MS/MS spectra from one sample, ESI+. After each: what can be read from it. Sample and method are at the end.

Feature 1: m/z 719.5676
Tall [over 25%] at m/z 184.0732 [C5H15NO4P+], 576.5049, 719.5675 [C39H80N2O7P+ (precursor)].
Short [up to 5%] at m/z 125.0012, 282.2785, 308.2938, 575.5022, 701.5604 [C39H78N2O6P+ loss of H2O], 702.5167, 717.2781.
Interpretation: Best ion formula, uncertain: C39H80N2O7P+. Confidence 0.65. It comes off at 348 s.

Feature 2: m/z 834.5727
Tall [over 25%] at m/z 649.5167, 834.5784 [C44H84NO11S+ (precursor)].
Medium [5 to 25%] at m/z 574.5499, 736.6066, 754.6157.
Short [up to 5%] at m/z 59.0637, 184.0740, 262.2517, 556.5399, 556.5657 [C35H74NO3+], 575.5045, 577.5190 [C37H69O4+], 606.5514 [C38H72NO4+], 606.5896, 637.5886, 742.5710 [C42H80NO7S+ loss of C2H4O4], 774.5599, 776.6022.
Interpretation: Likely the lipid SHexCer 38:2;O2 (C44H83NO11S, [M+H]+). Confidence 0.73. It comes off at 348 s.

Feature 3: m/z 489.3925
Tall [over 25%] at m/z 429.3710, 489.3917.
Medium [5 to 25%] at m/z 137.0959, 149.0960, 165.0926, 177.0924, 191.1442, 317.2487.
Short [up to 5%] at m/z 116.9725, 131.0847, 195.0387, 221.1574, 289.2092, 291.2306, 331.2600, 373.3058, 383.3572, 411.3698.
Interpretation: Ion formula C31H53O4+; adduct and structure open. A better scan would help confirm this. It comes off at 349 s.

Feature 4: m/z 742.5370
Tall [over 25%] at m/z 599.5036 [C39H67O4+].
Medium [5 to 25%] at m/z 313.2731 [C19H37O3+], 725.5085, 742.5369 [C41H77NO8P+ (precursor)].
Short [up to 5%] at m/z 183.0409, 269.2251, 287.2362, 421.2695.
Interpretation: Tentatively CCCCCC=CCC=CCC=CCC=CCCCC(=O)OC(COC(=O)CCCCCCCCCCCCCCC)COP(=O)(O)OCC or a related isomer (C41H73O8P, [M+NH4]+). Class: Glycerophospholipids. Confidence 0.52. It comes off at 350 s.
Structure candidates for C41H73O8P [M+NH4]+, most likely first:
CCCCCC=CCC=CCC=CCC=CCCCC(=O)OC(COC(=O)CCCCCCCCCCCCCCC)COP(=O)(O)OCC (0.52)
CCCCCC=CCC=CCC=CCC=CCCCC(=O)OCC(COP(=O)(O)OCC)OC(=O)CCCCCCCCCCCCCCC (in silico) (0.03)
something else (0.45)

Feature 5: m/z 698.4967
Tall [over 25%] at m/z 413.3263 [C24H45O5+], 529.3893 [C33H53O5+], 547.3981 [C33H55O6+], 681.4711 [C42H65O7+ loss of NH3], 698.4976 [C42H68NO7+ (precursor)].
Medium [5 to 25%] at m/z 119.0861 [C9H11+], 267.2687 [C18H35O+].
Short [up to 5%] at m/z 111.0451, 129.0551, 135.0808, 249.2595, 395.3181, 545.3865, 545.6456.
Interpretation: Best ion formula, uncertain: C42H68NO7+. Confidence 0.64. It comes off at 357 s.
Structure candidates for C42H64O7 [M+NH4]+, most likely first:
CCCCCCCCCCCCCCCCCC(=O)OCC(O)C1OC(c2ccc(C)c(C)c2)OC2COC(c3ccc(C)c(C)c3)OC21 (0.23)
something else (0.77)

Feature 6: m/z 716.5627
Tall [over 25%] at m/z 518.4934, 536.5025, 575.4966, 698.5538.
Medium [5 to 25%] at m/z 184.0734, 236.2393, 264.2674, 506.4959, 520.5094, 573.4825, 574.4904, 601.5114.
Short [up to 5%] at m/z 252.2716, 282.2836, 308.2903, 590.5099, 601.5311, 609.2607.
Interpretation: Best ion formula, uncertain: C40H78NO9+. A better scan would help confirm this. It comes off at 365 s.

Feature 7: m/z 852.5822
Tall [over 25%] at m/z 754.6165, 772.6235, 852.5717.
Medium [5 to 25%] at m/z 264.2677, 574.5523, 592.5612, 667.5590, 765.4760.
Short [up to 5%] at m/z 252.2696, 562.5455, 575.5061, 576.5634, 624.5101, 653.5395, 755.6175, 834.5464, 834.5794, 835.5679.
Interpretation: Ion formula C44H86NO12S+; adduct and structure open. It comes off at 366 s.

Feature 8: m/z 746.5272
Tall [over 25%] at m/z 339.2894 [C21H39O3+], 746.5314 [C40H77NO9P+ (precursor)].
Medium [5 to 25%] at m/z 184.0726 [C9H12O4+•], 310.2734 [C19H36NO2+], 385.2746.
Short [up to 5%] at m/z 264.2692, 265.2548, 311.2574 [C19H35O3+], 338.3116, 361.2739 [C23H37O3+], 362.2469, 408.2477, 506.2829, 508.2816, 561.5220, 605.4963, 605.5507, 728.5087.
Interpretation: Tentatively the lipid PS O-34:2 (C40H76NO9P, [M+H]+). Confidence 0.56. It comes off at 367 s.

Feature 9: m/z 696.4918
Tall [over 25%] at m/z 696.4968 [C39H71NO7P+ (precursor)].
Medium [5 to 25%] at m/z 307.2267 [C19H31O3+], 336.2296 [C16H35NO4P+], 361.2740 [C23H37O3+], 390.2782 [C20H41NO4P+], 553.5097, 555.4752 [C37H63O3+].
Short [up to 5%] at m/z 119.0850 [C9H11+], 309.2393, 333.2422 [C21H33O3+], 364.2645, 388.2564, 551.4944, 551.5203, 552.5070, 581.5467, 679.4661, 679.5146.
Interpretation: Tentatively the lipid PE O-34:5 (C39H70NO7P, [M+H]+). Confidence 0.57. It comes off at 369 s.

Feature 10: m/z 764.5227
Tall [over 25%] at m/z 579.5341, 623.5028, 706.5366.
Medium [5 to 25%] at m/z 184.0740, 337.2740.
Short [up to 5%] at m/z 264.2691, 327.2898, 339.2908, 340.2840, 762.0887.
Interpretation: Best ion formula, uncertain: C43H75NO8P+. It comes off at 370 s.

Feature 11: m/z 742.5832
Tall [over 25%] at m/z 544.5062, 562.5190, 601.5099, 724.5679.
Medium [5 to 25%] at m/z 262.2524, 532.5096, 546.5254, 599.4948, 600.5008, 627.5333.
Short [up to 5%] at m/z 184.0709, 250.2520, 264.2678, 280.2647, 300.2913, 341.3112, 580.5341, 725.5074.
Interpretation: Ion formula C42H80NO9+; adduct and structure open. It comes off at 372 s.

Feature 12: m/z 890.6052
Tall [over 25%] at m/z 613.5540 [C41H73O3+], 705.5786 [C40H82O7P+], 873.5817, 890.5953.
Medium [5 to 25%] at m/z 832.5822.
Short [up to 5%] at m/z 612.5938, 614.6092, 630.5494, 776.6614, 790.6449, 792.6614, 810.6575, 830.5160, 856.5997.
Interpretation: Tentatively the lipid PI O-38:4 (C47H85O12P, [M+NH4]+). A better scan would help confirm this. Confidence 0.69. It comes off at 374 s.

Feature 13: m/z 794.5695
Tall [over 25%] at m/z 651.5334, 794.5685 [C45H81NO8P+ (precursor)].
Medium [5 to 25%] at m/z 184.0729 [C5H15NO4P+], 607.5530, 608.5572, 609.5633 [C42H73O2+], 777.5419 [C45H78O8P+ loss of NH3].
Short [up to 5%] at m/z 311.2360, 341.2993, 449.3024, 605.5507, 606.5558, 653.5473, 699.2698, 707.5479, 736.5530, 736.5841, 791.9874.
Interpretation: Best ion formula, uncertain: C45H81NO8P+. Class: Glycerophospholipids. A better scan would help confirm this. Confidence 0.90. It comes off at 376 s.

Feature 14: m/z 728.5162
Tall [over 25%] at m/z 548.5297, 587.5015 [C36H68NaO4+], 710.5827, 728.5234 [C38H76NNaO8P+ (precursor)].
Medium [5 to 25%] at m/z 262.2538 [C18H32N+], 263.2573, 264.2628, 339.2910 [C21H39O3+], 530.5333 [C36H68NO+], 545.4470, 546.5186, 547.5187, 566.5476, 669.4389.
Short [up to 5%] at m/z 183.0422, 184.0738, 265.2711, 447.2895 [C23H44O6P+].
Interpretation: Best ion formula, uncertain: C38H76NNaO8P+. Class: Glycerophospholipids. A better scan would help confirm this. Confidence 0.66. It comes off at 378 s.

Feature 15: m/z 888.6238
Tall [over 25%] at m/z 790.6529 [C48H88NO7+ loss of H2O4S], 888.6144.
Medium [5 to 25%] at m/z 262.2518, 264.2684 [C18H34N+], 610.5950, 628.5969, 741.4700, 808.6602, 828.5028.
Short [up to 5%] at m/z 459.2156, 546.2478, 612.5800, 628.6412, 646.6096, 646.6417, 742.4627, 774.6371, 870.5981.
Interpretation: Tentatively the lipid SHexCer 42:3;O2 (C48H89NO11S, [M+H]+). Confidence 0.98. It comes off at 381 s.

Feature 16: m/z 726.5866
Tall [over 25%] at m/z 262.2530 [C18H32N+], 546.5228 [C36H68NO2+], 708.5751 [C42H78NO7+ loss of H2O], 726.5862 [C42H80NO8+ (precursor)].
Medium [5 to 25%] at m/z 528.5127, 564.5326.
Short [up to 5%] at m/z 250.2537, 264.2682, 280.2635 [C18H34NO+], 284.2950, 516.5139, 530.5302.
Interpretation: Tentatively the lipid HexCer 36:2;O2 (C42H79NO8, [M+H]+). Confidence 0.58. It comes off at 383 s.

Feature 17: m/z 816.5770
Tall [over 25%] at m/z 631.5641, 758.5676 [C42H81NO8P+ loss of C2H2O2], 816.5762 [C44H83NO10P+ (precursor)].
Medium [5 to 25%] at m/z 184.0731 [C5H15NO4P+].
Short [up to 5%] at m/z 352.2840.
Interpretation: Tentatively the lipid PS 38:2 (C44H82NO10P, [M+H]+). A better scan would help confirm this. Confidence 0.59. It comes off at 385 s.

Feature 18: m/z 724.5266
Tall [over 25%] at m/z 337.2747 [C21H37O3+], 339.2901 [C21H39O3+], 724.5262 [C41H75NO7P+ (precursor)].
Medium [5 to 25%] at m/z 386.2462 [C20H37NO4P+], 388.2622, 583.5078 [C39H67O3+].
Short [up to 5%] at m/z 121.1028, 135.1183, 265.2538, 288.2732, 290.2840, 308.2967, 335.2585 [C21H35O3+], 390.2764, 460.2843 [C23H43NO6P+], 462.2994 [C23H45NO6P+], 706.5181 [C41H73NO6P+ loss of H2O], 722.2084.
Interpretation: Tentatively the lipid PE O-36:5 (C41H74NO7P, [M+H]+). Confidence 0.64. It comes off at 392 s.

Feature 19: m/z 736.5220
Tall [over 25%] at m/z 339.2905 [C21H39O3+], 736.5266 [C42H75NO7P+ (precursor)].
Medium [5 to 25%] at m/z 361.2760 [C23H37O3+], 398.2453 [C21H37NO4P+], 595.5067.
Short [up to 5%] at m/z 121.1038, 183.1175, 184.0744 [C5H15NO4P+], 185.0780, 247.2396, 265.2521, 269.2299, 318.2676, 376.2619 [C19H39NO4P+], 462.2971 [C23H45NO6P+], 472.2761, 472.3104, 718.5026.
Interpretation: Best ion formula, uncertain: C42H75NO7P+. Confidence 0.78. It comes off at 398 s.

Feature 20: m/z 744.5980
Tall [over 25%] at m/z 264.2691 [C18H34N+], 546.5238 [C36H68NO2+], 564.5339 [C36H70NO3+], 726.5847, 744.5927 [C42H82NO9+ (precursor)].
Medium [5 to 25%] at m/z 252.2691 [C17H34N+], 534.5242 [C35H68NO2+], 548.5408 [C36H70NO2+], 582.5437 [C36H72NO4+], 603.5241 [C35H71O7+].
Short [up to 5%] at m/z 247.2428, 282.2797 [C18H36NO+], 300.2901, 601.5186, 602.5210, 724.2599.
Interpretation: Best ion formula, uncertain: C42H82NO9+. Class: Sphingolipids. Confidence 0.80. It comes off at 398 s.

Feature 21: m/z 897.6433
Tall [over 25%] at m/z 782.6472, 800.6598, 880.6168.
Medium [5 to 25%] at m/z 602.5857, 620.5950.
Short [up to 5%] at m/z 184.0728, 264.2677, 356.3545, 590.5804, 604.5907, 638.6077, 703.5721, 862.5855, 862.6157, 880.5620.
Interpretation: Ion formula C46H93N2O12S+; adduct and structure open. It comes off at 399 s.

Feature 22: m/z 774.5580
Tall [over 25%] at m/z 339.2901 [C21H39O3+], 774.5619 [C42H81NO9P+ (precursor)].
Medium [5 to 25%] at m/z 338.3060 [C21H40NO2+], 385.2743, 589.5571 [C39H73O3+].
Short [up to 5%] at m/z 184.0740 [C5H15NO4P+], 265.2542, 292.2966, 307.3007, 387.2892, 390.2780, 419.2552, 436.2802, 506.2823, 510.3217, 633.5263, 716.5561, 756.5505.
Interpretation: Tentatively the lipid PS O-36:2 (C42H80NO9P, [M+H]+). Confidence 0.65. It comes off at 401 s.

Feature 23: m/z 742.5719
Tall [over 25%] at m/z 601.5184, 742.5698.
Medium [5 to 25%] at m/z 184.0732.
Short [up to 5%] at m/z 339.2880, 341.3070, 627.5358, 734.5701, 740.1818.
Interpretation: Formula candidates: C42H81NO7P+ (score 0.66, explains 80%). Top candidate: [M+H]+ of C42H80NO7P. If C42H81NO7P+: assigned ions: 627.5358 C41H71O4+, 601.5184 C39H69O4+, 184.0732 C5H15NO4P+. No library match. It comes off at 408 s.

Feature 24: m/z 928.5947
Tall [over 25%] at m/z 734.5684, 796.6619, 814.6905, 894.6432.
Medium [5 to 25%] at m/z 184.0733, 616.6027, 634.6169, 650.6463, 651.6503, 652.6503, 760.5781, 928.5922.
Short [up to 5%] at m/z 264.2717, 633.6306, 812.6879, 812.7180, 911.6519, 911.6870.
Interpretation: Best ion formula, uncertain: C48H91KNO11S+. This ion alone may not settle the call. It comes off at 412 s.

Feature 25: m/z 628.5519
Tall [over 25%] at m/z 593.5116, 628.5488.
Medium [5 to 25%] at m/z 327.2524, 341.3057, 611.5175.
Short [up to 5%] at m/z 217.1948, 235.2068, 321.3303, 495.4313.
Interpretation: Best ion formula, uncertain: C37H74NO6+. It comes off at 418 s.

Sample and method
Organism: Mus musculus
Strain: BTBR
Treatment: high-fat diet (54% kcal lard)
Material: sciatic nerve
Method: QTOF positive mode
Genotype: ob/+ heterozygote
Time: 36 weeks of age
Data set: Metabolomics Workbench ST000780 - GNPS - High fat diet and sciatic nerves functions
